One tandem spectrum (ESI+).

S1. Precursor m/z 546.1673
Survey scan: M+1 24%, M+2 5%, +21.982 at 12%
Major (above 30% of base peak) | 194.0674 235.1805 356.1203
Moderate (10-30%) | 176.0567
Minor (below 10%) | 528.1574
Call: Likely formula C20H27N5O13 ([M+H]+, ion C20H28N5O13+). This scan alone may not settle the call. (p = 0.72). Retention time: 1057 s. Collision energy 35.
Candidates for C20H27N5O13 [M+H]+, with the chance of each: COC1C(C(=O)O)OC(OCC2OC(OCc3cnc4nc(N)[nH]c(=O)c4n3)C(O)C(O)C2O)C(O)C1O 0.30 | other 0.70
Fragment ions: 528.1574 = C20H26N5O12+ (H2O lost) | 356.1203 = C13H18N5O7+ | 235.1805 = C14H23N2O+ | 194.0674 = C7H8N5O2+ | 176.0567 = C7H6N5O+

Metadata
Study organism: Synechocystis sp. PCC 6803
Acquired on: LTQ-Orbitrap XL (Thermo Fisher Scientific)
This injection: organism: Synechocystis sp. PCC 6803; strain: PCC 6803
Data set: Synechocystis sp. metabolite analysis
Repository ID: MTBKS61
